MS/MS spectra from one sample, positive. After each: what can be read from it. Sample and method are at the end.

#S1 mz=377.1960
strong (>30%): 377.1985 [C21H29O6+ (precursor)] 359.1898 359.1468 345.1320 331.1549 [C19H23O5+ (C2H6O lost)] 317.1404 [C18H21O5+ (C3H8O lost)] 313.1451 [C19H21O4+ (C2H8O2 lost)] 303.1243 [C17H19O5+ (C4H10O lost)] 299.1651 [C19H23O3+ (C2H6O3 lost)] 299.1287 [C18H19O4+ (C3H10O2 lost)] 285.1456 285.1183 281.1541 [C19H21O2+ (C2H8O4 lost)] 271.1343 [C17H19O3+] 257.1530 257.1166 253.1219 243.1379 [C16H19O2+] 243.1012 239.1066 229.1219 225.1277 [C16H17O+] 215.1063 211.1123 [C15H15O+] 173.0961 [C12H13O+] 171.1169 [C13H15+] 159.0803 [C11H11O+] 157.1007 [C12H13+] 145.1016 [C11H13+] 131.0856 [C10H11+] 114.0918 107.0861 [C8H11+] 105.0701 [C8H9+] 95.0863 [C7H11+] 93.0705 [C7H9+] 83.0499 [C5H7O+]
Result: Likely formula C21H28O6 ([M+H]+, ion C21H29O6+). (p = 0.82). It comes off at 443 s.

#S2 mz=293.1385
strong (>30%): 293.1396 [C16H21O5+ (precursor)] 275.1286 [C16H19O4+ (H2O lost)] 261.1129 [C15H17O4+ (CH4O lost)] 253.1186 247.1321 233.1163 215.1067 [C14H15O2+ (C2H6O3 lost)] 205.1222 [C13H17O2+ (C3H4O3 lost)] 201.0910 [C13H13O2+ (C3H8O3 lost)] 191.1062 187.1118 [C13H15O+] 173.0961 [C12H13O+] 159.1169 [C12H15+] 159.0806 [C11H11O+] 145.1013 [C11H13+] 123.0807
medium (5-30%): 275.1647 233.0793 229.1223 [C15H17O2+ (CH2O2 + H2O lost)] 219.1373 219.1012 215.0713 [C13H11O3+ (C3H10O2 lost)] 205.0863 [C12H13O3+ (C4H8O2 lost)] 187.0757 [C12H11O2+] 177.0909 [C11H13O2+] 163.0755 [C10H11O2+] 161.0963 [C11H13O+] 147.0805 [C10H11O+] 135.0805 [C9H11O+] 133.1010 131.0856 [C10H11+] 119.0858 [C9H11+] 109.0653 [C7H9O+] 107.0859 [C8H11+] 105.0704 [C8H9+] 69.0707 [C5H9+]
Result: Ion formula C16H21O5+; adduct and structure open. (p = 1.00). It comes off at 445 s.

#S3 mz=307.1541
strong (>30%): 307.1547 [C17H23O5+ (precursor)] 289.1072 217.0497
medium (5-30%): 289.1795 289.1434 [C17H21O4+ (H2O lost)] 275.1295 [C16H19O4+ (CH4O lost)] 275.0963 261.1477 247.1316 247.0975 [C14H15O4+ (C3H8O lost)] 243.1382 [C16H19O2+ (CH2O2 + H2O lost)] 233.1164 229.1221 [C15H17O2+ (C2H6O3 lost)] 229.0866 [C14H13O3+ (C3H10O2 lost)] 219.1375 219.1017 [C13H15O3+ (C4H8O2 lost)] 215.1067 [C14H15O2+ (C3H8O3 lost)] 205.1222 [C13H17O2+] 205.0850 203.1071 [C13H15O2+] 201.1271 [C14H17O+] 201.0912 [C13H13O2+] 187.1118 [C13H15O+] 187.0755 [C12H11O2+] 173.1327 [C13H17+] 173.0963 [C12H13O+] 159.1167 [C12H15+] 159.0806 [C11H11O+] 157.1010 [C12H13+] 145.1012 [C11H13+] 133.1013 131.0856 [C10H11+] 119.0859 [C9H11+] 109.0653 [C7H9O+] 107.0861 [C8H11+] 55.0552 [C4H7+]
Result: Likely formula C17H22O5 ([M+H]+, ion C17H23O5+). (p = 0.77). It comes off at 446 s.

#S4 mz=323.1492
strong (>30%): 323.1501 [C17H23O6+ (precursor)] 305.1750 305.1393 [C17H21O5+ (H2O lost)] 291.1245 [C16H19O5+ (CH4O lost)] 277.1442 [C16H21O4+ (CH2O2 lost)] 273.1130 [C16H17O4+ (CH6O2 lost)] 263.1262 259.1330 [C16H19O3+ (CH2O2 + H2O lost)] 245.1175 [C15H17O3+ (C2H6O3 lost)] 235.1308 231.1370 231.1010 227.1062 217.1223 [C14H17O2+] 203.1066 [C13H15O2+] 199.1120 [C14H15O+] 189.1276 [C13H17O+] 189.0908 [C12H13O2+] 185.0963 [C13H13O+] 175.1117 [C12H15O+] 175.0754 [C11H11O2+] 173.0962 [C12H13O+] 171.1173 [C13H15+] 161.0961 [C11H13O+] 159.1170 [C12H15+] 159.0806 [C11H11O+] 157.1014 [C12H13+] 151.0757 [C9H11O2+] 135.0806 [C9H11O+] 133.1013 123.0808 119.0857 [C9H11+] 109.0652 [C7H9O+] 107.0860 [C8H11+] 105.0704 [C8H9+] 83.0499 [C5H7O+]
Result: Likely formula C17H22O6 ([M+H]+, ion C17H23O6+). (p = 0.88). It comes off at 446 s.

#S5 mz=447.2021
strong (>30%): 429.3121 429.1916 [C24H29O7+ (H2O lost)] 429.1390 401.1962 [C23H29O6+ (CH2O2 lost)] 383.1861 [C23H27O5+ (CH2O2 + H2O lost)] 369.1704 [C22H25O5+ (C2H6O3 lost)] 341.1747 [C21H25O4+] 323.1646 [C21H23O3+] 215.1070 [C14H15O2+] 203.1071 [C13H15O2+] 201.0909 [C13H13O2+] 184.1335 177.0912 [C11H13O2+] 171.1169 [C13H15+] 161.0962 [C11H13O+] 159.1168 [C12H15+] 157.1010 [C12H13+] 149.0964 [C10H13O+] 147.0802 [C10H11O+] 145.1013 [C11H13+] 137.0600 [C8H9O2+] 135.0808 [C9H11O+] 133.1013 123.0806 121.1015 121.0648 [C8H9O+] 119.0859 [C9H11+] 109.0651 [C7H9O+] 107.0860 [C8H11+] 105.0704 [C8H9+] 99.0447 [C5H7O2+] 95.0860 [C7H11+] 95.0497 [C6H7O+] 93.0705 [C7H9+] 83.0500 [C5H7O+] 81.0706 [C6H9+]
Result: Likely formula C24H30O8 ([M+H]+, ion C24H31O8+). (p = 0.83). It comes off at 448 s.

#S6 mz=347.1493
strong (>30%): 347.1498 [C19H23O6+ (precursor)] 329.1758 329.1390 [C19H21O5+ (H2O lost)] 301.1804 301.1446 [C18H21O4+ (CH2O2 lost)] 287.1654 287.1290 [C17H19O4+ (C2H4O2 lost)] 269.1167 255.1378 241.1222 [C16H17O2+] 227.1072 [C15H15O2+] 213.1276 [C15H17O+] 199.1121 [C14H15O+] 183.1171 [C14H15+] 176.0737 171.1166 [C13H15+] 157.1011 [C12H13+] 128.0710 119.0858 [C9H11+]
medium (5-30%): 315.1246 [C18H19O5+ (CH4O lost)] 311.1649 283.1691 273.1496 [C17H21O3+ (C2H2O3 lost)] 269.1541 [C18H21O2+ (CH2O4 lost)] 259.1328 [C16H19O3+ (C3H4O3 lost)] 245.1158 241.1592 [C17H21O+] 227.1423 217.1227 [C14H17O2+] 213.0916 [C14H13O2+] 195.1163 194.0848 185.0961 [C13H13O+] 107.0858 [C8H11+] 95.0862 [C7H11+] 83.0500 [C5H7O+]
Result: Ion formula C19H23O6+; adduct and structure open. (p = 1.00). It comes off at 449 s.

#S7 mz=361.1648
strong (>30%): 361.1649 [C20H25O6+ (precursor)] 343.1539 [C20H23O5+ (H2O lost)] 342.2638 315.1595 [C19H23O4+ (CH2O2 lost)] 301.1446 [C18H21O4+ (C2H4O2 lost)] 283.1334 [C18H19O3+ (C2H6O3 lost)] 255.1376 227.1068 [C15H15O2+] 190.1441 172.1334 158.1177 140.1072 123.0805 95.0861 [C7H11+] 81.0706 [C6H9+]
medium (5-30%): 343.2656 329.1417 324.2525 297.1491 [C19H21O3+ (CH2O2 + H2O lost)] 287.1611 269.1535 [C18H21O2+ (C2H4O4 lost)] 269.1175 [C17H17O3+ (C3H8O3 lost)] 241.1218 213.1278 [C15H17O+] 199.1120 [C14H15O+] 171.1169 [C13H15+] 159.1171 [C12H15+] 157.1008 [C12H13+] 135.0807 [C9H11O+] 121.1014 120.0578 [C8H8O+•] 119.0859 [C9H11+] 109.0654 [C7H9O+] 107.0859 [C8H11+] 105.0706 [C8H9+] 69.0708 [C5H9+]
Result: Likely formula C20H24O6 ([M+H]+, ion C20H25O6+). (p = 0.84). It comes off at 452 s.

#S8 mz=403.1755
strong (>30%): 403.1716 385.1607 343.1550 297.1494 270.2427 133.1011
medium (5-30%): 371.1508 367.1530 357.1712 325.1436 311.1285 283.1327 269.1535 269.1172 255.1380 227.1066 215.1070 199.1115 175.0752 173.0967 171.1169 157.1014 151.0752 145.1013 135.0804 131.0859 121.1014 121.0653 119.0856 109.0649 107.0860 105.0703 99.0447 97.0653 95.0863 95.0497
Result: Neutral losses: CH4O to 371.1508, CH2O2 to 357.1712, C2H4O2 to 343.1550. Low-mass fragments fit 171.1169 C13H15+, 157.1014 C12H13+, 145.1013 C11H13+, 131.0859 C10H11+, 121.0653 C8H9O+, 119.0856 C9H11+, 109.0649 C7H9O+, 107.0860 C8H11+, 105.0703 C8H9+, 99.0447 C5H7O2+, 97.0653 C6H9O+, 95.0863 C7H11+, 95.0497 C6H7O+. It comes off at 453 s.

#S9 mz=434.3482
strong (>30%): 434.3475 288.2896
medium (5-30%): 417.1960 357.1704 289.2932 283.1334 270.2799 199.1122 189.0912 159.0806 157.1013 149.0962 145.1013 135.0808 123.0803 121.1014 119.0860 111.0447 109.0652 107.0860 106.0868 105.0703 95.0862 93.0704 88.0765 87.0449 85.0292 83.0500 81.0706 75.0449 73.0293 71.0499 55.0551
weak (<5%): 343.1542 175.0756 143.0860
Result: Formula candidates: C23H48NO6+ (74% of fragment height). Under C23H48NO6+: fragment formulas: 288.2896 C17H38NO2+, 270.2799 C17H36NO+, 199.1122 C14H15O+, 189.0912 C12H13O2+, 175.0756 C11H11O2+, 159.0806 C11H11O+, 157.1013 C12H13+, 149.0962 C10H13O+, 145.1013 C11H13+, 143.0860 C11H11+, 135.0808 C9H11O+, 119.0860 C9H11+, 111.0447 C6H7O2+, 109.0652 C7H9O+, 107.0860 C8H11+, 105.0703 C8H9+, 95.0862 C7H11+, 93.0704 C7H9+, 87.0449 C4H7O2+, 85.0292 C4H5O2+, 83.0500 C5H7O+, 81.0706 C6H9+, 75.0449 C3H7O2+, 73.0293 C3H5O2+, 71.0499 C4H7O+, 55.0551 C4H7+. It comes off at 453 s.

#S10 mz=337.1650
strong (>30%): 337.1656 [C18H25O6+ (precursor)] 319.1554 [C18H23O5+ (H2O lost)] 145.0865 [C7H13O3+] 73.0656 [C4H9O+]
medium (5-30%): 291.1602 [C17H23O4+ (CH2O2 lost)] 277.1413 277.1055 273.1498 [C17H21O3+ (CH2O2 + H2O lost)] 259.1324 259.0955 245.1167 241.1221 235.1318 231.1378 [C15H19O2+] 231.1021 [C14H15O3+] 217.1218 217.0858 [C13H13O3+] 213.1268 203.1069 [C13H15O2+] 199.1118 [C14H15O+] 189.0907 [C12H13O2+] 185.0961 [C13H13O+] 175.1113 175.0759 [C11H11O2+] 173.0961 [C12H13O+] 171.1169 [C13H15+] 161.0961 [C11H13O+] 159.1168 [C12H15+] 157.1012 [C12H13+] 145.1017 [C11H13+] 131.0860 [C10H11+] 123.0807 119.0858 [C9H11+] 107.0860 [C8H11+] 93.0705 [C7H9+] 87.0447 [C4H7O2+]
Result: Likely formula C18H24O6 ([M+H]+, ion C18H25O6+). (p = 0.87). It comes off at 453 s.

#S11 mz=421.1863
strong (>30%): 421.1883 [C22H29O8+ (precursor)] 403.1720 389.1609 [C21H25O7+ (CH4O lost)] 375.1802 [C21H27O6+ (CH2O2 lost)] 371.1471 361.1653 [C20H25O6+ (C2H4O2 lost)] 343.1544 [C20H23O5+ (C2H6O3 lost)] 325.1433 [C20H21O4+ (C2H8O4 lost)] 315.1591 [C19H23O4+] 311.1277 [C19H19O4+] 301.1440 [C18H21O4+] 297.1492 [C19H21O3+] 288.2898 283.1331 [C18H19O3+] 269.1533 269.1182 [C17H17O3+] 255.1380 [C17H19O2+] 241.1221 227.1070 [C15H15O2+] 213.0925 [C14H13O2+] 183.1169 [C14H15+] 173.0959 [C12H13O+] 171.1167 [C13H15+] 151.0752 [C9H11O2+] 145.1013 [C11H13+] 135.0802 [C9H11O+] 131.0857 [C10H11+] 123.0808 119.0857 [C9H11+] 109.0655 [C7H9O+] 107.0860 [C8H11+] 105.0703 [C8H9+] 95.0858 [C7H11+] 95.0495 [C6H7O+] 83.0496 [C5H7O+] 81.0707 [C6H9+]
Result: Likely formula C22H28O8 ([M+H]+, ion C22H29O8+). (p = 0.89). It comes off at 454 s.

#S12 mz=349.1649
strong (>30%): 349.1649 [C19H25O6+ (precursor)] 331.1906 331.1537 317.1395 [C18H21O5+ (CH4O lost)] 303.1592 [C18H23O4+ (CH2O2 lost)] 289.1436 [C17H21O4+ (C2H4O2 lost)] 285.1486 [C18H21O3+ (CH2O2 + H2O lost)] 271.1331 [C17H19O3+ (C2H6O3 lost)] 257.1545 [C17H21O2+ (C2H4O4 lost)] 243.1378 [C16H19O2+] 243.1020 [C15H15O3+] 229.1224 [C15H17O2+] 215.1076 [C14H15O2+] 201.1271 [C14H17O+] 201.0907 [C13H13O2+] 187.1117 [C13H15O+] 185.0964 [C13H13O+] 171.1165 [C13H15+] 157.1012 [C12H13+] 135.0806 [C9H11O+] 119.0858 [C9H11+] 93.0702 [C7H9+]
medium (5-30%): 299.1277 [C18H19O4+ (CH6O2 lost)] 257.1146 229.0862 [C14H13O3+] 211.1119 [C15H15O+] 199.1127 [C14H15O+] 183.1170 [C14H15+] 173.0960 [C12H13O+] 159.0803 [C11H11O+] 145.1010 [C11H13+] 133.1016 123.0809 109.0653 [C7H9O+] 107.0858 [C8H11+] 105.0702 [C8H9+]
Result: Ion formula C19H25O6+; adduct and structure open. (p = 1.00). It comes off at 454 s.

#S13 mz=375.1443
strong (>30%): 375.1429 [C20H23O7+ (precursor)] 357.1703 343.1559 329.1749 329.1386 [C19H21O5+ (CH2O2 lost)] 315.1597 315.1234 [C18H19O5+ (C2H4O2 lost)] 311.1637 297.1485 [C19H21O3+ (CH2O4 lost)] 297.1119 283.1691 283.1331 [C18H19O3+ (C2H4O4 lost)] 269.1539 [C18H21O2+] 269.1176 [C17H17O3+] 255.1391 [C17H19O2+] 255.1019 [C16H15O3+] 241.1226 [C16H17O2+] 229.1222 [C15H17O2+] 227.1076 [C15H15O2+] 211.1127 [C15H15O+] 201.0905 199.1120 [C14H15O+] 157.1013 [C12H13+] 135.0805 [C9H11O+] 133.1015 123.0808 121.1016 121.0651 [C8H9O+] 119.0857 [C9H11+] 109.0652 [C7H9O+] 107.0861 [C8H11+] 105.0703 [C8H9+] 95.0862 [C7H11+] 93.0705 [C7H9+] 83.0498 [C5H7O+] 81.0706 [C6H9+]
Result: Likely formula C20H22O7 ([M+H]+, ion C20H23O7+). (p = 0.84). It comes off at 456 s.

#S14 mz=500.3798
strong (>30%): 117.0914 [C6H13O2+] 59.0501 [C3H7O+]
medium (5-30%): 233.1746 [C12H25O4+] 175.1330 [C9H19O3+] 57.0344 [C3H5O+]
Result: [M+NH4]+ of C24H50O9; best candidate, uncertain: PPG (8), CC(O)COC(C)COC(C)COC(C)COC(C)COC(C)COC(C)COC(C)CO. Likely class: Organooxygen compounds. (p = 0.69). It comes off at 456 s.
Ranked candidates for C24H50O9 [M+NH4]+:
PPG (8), CC(O)COC(C)COC(C)COC(C)COC(C)COC(C)COC(C)COC(C)CO: 0.69
CC(O)COC(C)COC(C)COC(C)COCC(C)OCC(C)OCC(C)OCC(C)O: 0.06
not listed: 0.25

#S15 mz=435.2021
strong (>30%): 289.2933 288.2899 126.0222
medium (5-30%): 417.1934 [C23H29O7+ (H2O lost)] 371.1885 357.1720 [C21H25O5+ (C2H6O3 lost)] 339.1591 [C21H23O4+ (C2H8O4 lost)] 311.1642 [C20H23O3+] 297.1485 [C19H21O3+] 297.1126 287.1284 [C17H19O4+] 283.1337 [C18H19O3+] 255.1388 [C17H19O2+] 227.1072 [C15H15O2+] 177.0904 161.0961 [C11H13O+] 159.0803 [C11H11O+] 157.1015 [C12H13+] 145.1010 [C11H13+] 135.0807 [C9H11O+] 133.1014 123.0809 121.1015 119.0860 [C9H11+] 109.1017 [C8H13+] 109.0652 [C7H9O+] 107.0859 [C8H11+] 95.0862 [C7H11+] 95.0498 [C6H7O+] 93.0705 [C7H9+] 87.0448 [C4H7O2+] 83.0498 [C5H7O+] 81.0706 [C6H9+] 75.0449 [C3H7O2+] 71.0501 [C4H7O+] 69.0707 [C5H9+]
Result: Likely formula C23H30O8 ([M+H]+, ion C23H31O8+). (p = 0.74). It comes off at 457 s.

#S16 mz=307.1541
strong (>30%): 307.1548 [C17H23O5+ (precursor)] 289.1798 289.1440 [C17H21O4+ (H2O lost)] 275.1286 [C16H19O4+ (CH4O lost)] 261.1476 247.1326 247.0952 243.1377 229.1222 [C15H17O2+ (C2H6O3 lost)] 229.0863 [C14H13O3+ (C3H10O2 lost)] 215.1070 [C14H15O2+ (C3H8O3 lost)] 201.1273 [C14H17O+] 201.0910 [C13H13O2+] 187.1117 [C13H15O+] 187.0752 [C12H11O2+] 173.1324 [C13H17+] 173.0961 [C12H13O+] 159.1168 [C12H15+] 159.0808 [C11H11O+] 145.1013 [C11H13+] 133.1010 123.0806 119.0858 [C9H11+] 107.0857 [C8H11+] 105.0703 [C8H9+] 101.0602 [C5H9O2+]
medium (5-30%): 233.1169 219.1370 205.1225 [C13H17O2+] 189.0910 [C12H13O2+] 177.0912 [C11H13O2+] 135.0804 [C9H11O+] 121.1015 95.0862 [C7H11+] 93.0704 [C7H9+] 83.0499 [C5H7O+]
Result: Ion formula C17H23O5+; adduct and structure open. (p = 1.00). It comes off at 458 s.

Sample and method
Source given for the study: environmental samples
Study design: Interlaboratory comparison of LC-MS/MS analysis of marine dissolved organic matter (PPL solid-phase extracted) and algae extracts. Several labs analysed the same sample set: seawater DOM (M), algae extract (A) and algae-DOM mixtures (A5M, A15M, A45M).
Extract: PPL solid-phase extraction
Material: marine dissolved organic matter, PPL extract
Method: laboratory 12
Dataset: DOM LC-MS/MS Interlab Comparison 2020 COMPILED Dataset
